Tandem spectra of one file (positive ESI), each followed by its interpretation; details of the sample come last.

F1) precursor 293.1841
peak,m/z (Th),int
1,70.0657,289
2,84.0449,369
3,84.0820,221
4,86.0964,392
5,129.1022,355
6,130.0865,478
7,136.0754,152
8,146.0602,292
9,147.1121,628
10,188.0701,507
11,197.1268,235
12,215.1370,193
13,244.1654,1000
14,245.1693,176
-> Mass differences fit C6H6 to 215.1370. Small ions: 147.1121 C6H15N2O2+, 130.0865 C6H12NO2+, 86.0964 C5H12N+, 84.0449 C4H6NO+, 70.0657 C4H8N+. It comes off at 88 s.

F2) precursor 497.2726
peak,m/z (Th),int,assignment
1,70.0654,60,C4H8N+
2,127.0865,226,C6H11N2O+
3,128.0896,30,
4,133.0606,54,C4H9N2O3+
5,155.0815,492,C7H11N2O2+
6,183.1479,22,
7,213.0859,154,C9H13N2O4+
8,230.1133,1000,C9H16N3O4+
9,231.1170,91,
10,232.1236,19,
11,240.1730,43,C17H22N+
12,250.1543,30,
13,268.1618,40,
14,497.2715,28,C22H37N6O7+ precursor
-> Tentatively CCC(C)C(NC(=O)C1CCCN1C(=O)CN)C(=O)N1CCCC1C(=O)NC(CC(N)=O)C(=O)O or a related isomer (C22H36N6O7, [M+H]+). Class: Polypeptides. It comes off at 148 s.
Ranked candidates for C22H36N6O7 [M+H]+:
CCC(C)C(NC(=O)C1CCCN1C(=O)CN)C(=O)N1CCCC1C(=O)NC(CC(N)=O)C(=O)O (0.30)
CC(C)CC(NC(=O)C1CCCN1C(=O)CN)C(=O)N1CCCC1C(=O)NC(CC(N)=O)C(=O)O (in silico) (0.10)
something else (0.60)

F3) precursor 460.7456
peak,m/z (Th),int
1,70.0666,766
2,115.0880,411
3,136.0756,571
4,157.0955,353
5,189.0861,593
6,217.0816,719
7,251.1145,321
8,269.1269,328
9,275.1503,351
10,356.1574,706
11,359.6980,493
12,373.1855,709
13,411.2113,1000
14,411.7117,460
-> Unassigned. It comes off at 199 s.

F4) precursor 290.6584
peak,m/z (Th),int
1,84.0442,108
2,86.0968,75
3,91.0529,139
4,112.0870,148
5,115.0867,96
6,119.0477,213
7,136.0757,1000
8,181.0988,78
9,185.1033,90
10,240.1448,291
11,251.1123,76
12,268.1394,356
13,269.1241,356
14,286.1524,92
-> Small ions: 86.0968 C5H12N+, 84.0442 C4H6NO+. It comes off at 158 s.

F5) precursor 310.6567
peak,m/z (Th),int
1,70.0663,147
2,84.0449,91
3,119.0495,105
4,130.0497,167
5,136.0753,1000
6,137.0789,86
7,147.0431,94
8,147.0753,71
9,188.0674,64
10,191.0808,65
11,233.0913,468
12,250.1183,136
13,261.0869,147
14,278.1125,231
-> Small ions: 84.0449 C4H6NO+. It comes off at 180 s.

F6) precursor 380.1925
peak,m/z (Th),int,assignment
1,83.0619,31,
2,84.0450,18,
3,86.0963,92,C5H12N+
4,110.0714,784,C5H8N3+
5,111.0743,34,
6,129.0660,18,
7,156.0764,1000,C6H10N3O2+
8,157.0780,57,
9,197.1286,173,C10H17N2O2+
10,251.1504,26,
11,269.1598,33,
12,344.1722,18,
13,362.1887,21,
14,380.1934,219,C17H26N5O5+ precursor
-> Ion formula probably C17H26N5O5+. It comes off at 46 s.

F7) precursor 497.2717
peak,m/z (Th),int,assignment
1,70.0667,48,
2,86.0959,30,
3,127.0864,320,C6H11N2O+
4,133.0585,53,
5,134.0614,27,
6,155.0816,568,C7H11N2O2+
7,156.0835,78,
8,213.0879,170,
9,222.1617,30,
10,230.1130,1000,C9H16N3O4+
11,231.1201,155,C7H15N6O3+
12,250.1551,47,C13H20N3O2+
13,268.1665,29,
14,343.1978,31,
-> Tentatively CCC(C)C(NC(=O)C1CCCN1C(=O)CN)C(=O)N1CCCC1C(=O)NC(CC(N)=O)C(=O)O or a related isomer (C22H36N6O7, [M+H]+). Class: Polypeptides. It comes off at 147 s.
Ranked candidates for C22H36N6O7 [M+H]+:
CCC(C)C(NC(=O)C1CCCN1C(=O)CN)C(=O)N1CCCC1C(=O)NC(CC(N)=O)C(=O)O (0.30)
CC(C)CC(NC(=O)C1CCCN1C(=O)CN)C(=O)N1CCCC1C(=O)NC(CC(N)=O)C(=O)O (in silico) (0.10)
something else (0.60)

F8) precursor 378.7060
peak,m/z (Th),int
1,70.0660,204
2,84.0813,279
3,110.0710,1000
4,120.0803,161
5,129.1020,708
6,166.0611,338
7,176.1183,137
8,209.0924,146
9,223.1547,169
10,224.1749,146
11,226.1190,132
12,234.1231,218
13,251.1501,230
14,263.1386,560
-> Small ions: 120.0803 C8H10N+, 84.0813 C5H10N+, 70.0660 C4H8N+. It comes off at 194 s.

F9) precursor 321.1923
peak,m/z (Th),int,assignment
1,70.0654,151,C4H8N+
2,84.0815,403,C5H10N+
3,86.0977,107,
4,110.0710,1000,C5H8N3+
5,120.0799,140,C8H10N+
6,127.0866,73,C6H11N2O+
7,166.0608,333,C7H8N3O2+
8,175.1186,68,C6H15N4O2+
9,176.1169,71,C10H14N3+
10,178.1334,120,C10H16N3+
11,223.1567,140,C13H21NO2+•
12,234.1239,178,C12H16N3O2+ (loss of C4H9NO)
13,251.1502,166,C12H19N4O2+ (loss of C4H6O)
14,263.1403,218,C14H19N2O3+ (loss of C2H6N2)
-> Ion formula probably C16H25N4O3+. A better scan would help confirm this. It comes off at 178 s.
Ranked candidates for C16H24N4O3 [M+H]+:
CN=C(N)NCCCCNC(=O)C=Cc1ccc(O)c(OC)c1 (in silico) (0.13)
something else (0.87)

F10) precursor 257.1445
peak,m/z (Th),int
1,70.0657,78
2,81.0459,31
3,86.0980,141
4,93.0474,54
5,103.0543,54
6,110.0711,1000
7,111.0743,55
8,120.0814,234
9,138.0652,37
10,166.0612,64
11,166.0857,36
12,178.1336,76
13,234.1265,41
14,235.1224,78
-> Small ions: 120.0814 C8H10N+, 70.0657 C4H8N+. It comes off at 200 s.

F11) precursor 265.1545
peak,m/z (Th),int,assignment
1,72.0824,154,
2,103.0563,72,
3,116.0694,194,
4,120.0800,1000,C8H10N+
5,121.0846,83,
6,146.0598,33,
7,166.0849,122,
-> Likely formula C14H20N2O3 ([M+H]+, ion C14H21N2O3+). Class: Carboxylic acids and derivatives. A better scan would help confirm this. It comes off at 127 s.

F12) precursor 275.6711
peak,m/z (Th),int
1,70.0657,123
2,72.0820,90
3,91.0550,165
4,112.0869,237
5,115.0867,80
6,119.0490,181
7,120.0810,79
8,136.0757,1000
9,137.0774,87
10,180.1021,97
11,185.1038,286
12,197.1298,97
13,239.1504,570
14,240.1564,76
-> Small ions: 70.0657 C4H8N+. It comes off at 192 s.

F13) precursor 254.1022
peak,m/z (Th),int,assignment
1,91.0549,196,C7H7+
2,119.0488,199,C8H7O+
3,120.0538,34,
4,123.0438,119,C7H7O2+
5,136.0752,1000,C8H10NO+
6,137.0759,43,
7,147.0448,48,C9H7O2+
8,165.0552,68,C9H9O3+ (loss of C3H7NO2)
9,208.0981,66,
-> Tentatively N-Lactoyl-tyrosine (N-Lac-Tyr), CC(O)C(=O)NC(Cc1ccc(O)cc1)C(=O)O (C12H15NO5, [M+H]+). Class: Carboxylic acids and derivatives. It comes off at 99 s.
Ranked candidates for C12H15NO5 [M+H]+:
N-Lactoyl-tyrosine (N-Lac-Tyr), CC(O)C(=O)NC(Cc1ccc(O)cc1)C(=O)O (0.67)
something else (0.33)

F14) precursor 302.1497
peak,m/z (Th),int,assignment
1,114.0547,73,C5H8NO2+
2,116.0698,65,C5H10NO2+
3,117.0565,29,
4,125.0705,54,C6H9N2O+
5,130.0656,153,C9H8N+
6,132.0803,396,C9H10N+
7,133.0829,41,
8,142.0645,66,C10H8N+
9,144.0803,96,C10H10N+
10,159.0915,1000,C10H11N2+
11,160.0947,130,
12,170.0597,158,C11H8NO+
13,172.0763,29,
14,285.1240,47,C16H17N2O3+ (loss of NH3)
-> Likely trp-pro, NC(Cc1c[nH]c2ccccc12)C(=O)N1CCCC1C(=O)O or a close isomer (C16H19N3O3, [M+H]+). Class: Carboxylic acids and derivatives. It comes off at 196 s.
Ranked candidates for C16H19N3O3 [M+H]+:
trp-pro, NC(Cc1c[nH]c2ccccc12)C(=O)N1CCCC1C(=O)O (0.85)
something else (0.15)

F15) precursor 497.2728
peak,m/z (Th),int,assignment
1,70.0662,45,
2,127.0860,283,C6H11N2O+
3,128.0884,21,
4,133.0598,50,C4H9N2O3+
5,155.0818,414,C7H11N2O2+
6,156.0837,51,
7,183.1498,18,
8,213.0864,115,C9H13N2O4+
9,230.1135,1000,C9H16N3O4+
10,231.1175,113,
11,240.1721,46,
12,250.1552,36,
13,268.1637,23,
14,497.2705,16,C22H37N6O7+ precursor
-> Tentatively CCC(C)C(NC(=O)C1CCCN1C(=O)CN)C(=O)N1CCCC1C(=O)NC(CC(N)=O)C(=O)O or a related isomer (C22H36N6O7, [M+H]+). Class: Polypeptides. It comes off at 152 s.
Ranked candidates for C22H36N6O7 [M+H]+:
CCC(C)C(NC(=O)C1CCCN1C(=O)CN)C(=O)N1CCCC1C(=O)NC(CC(N)=O)C(=O)O (0.30)
CC(C)CC(NC(=O)C1CCCN1C(=O)CN)C(=O)N1CCCC1C(=O)NC(CC(N)=O)C(=O)O (in silico) (0.10)
something else (0.60)

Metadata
Source given for the study: food metagenome
Mass spectrometer: maXis
Study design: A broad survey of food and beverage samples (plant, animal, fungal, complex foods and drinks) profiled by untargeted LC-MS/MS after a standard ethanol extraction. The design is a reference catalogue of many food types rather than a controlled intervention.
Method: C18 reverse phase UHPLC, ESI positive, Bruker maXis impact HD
Extract: ethanol-water (19:1)
Material: Cheese_sheep_hard
Setting: solid material, frozen
Project: GFOP - Food - Beverage - Data set 1
Keywords: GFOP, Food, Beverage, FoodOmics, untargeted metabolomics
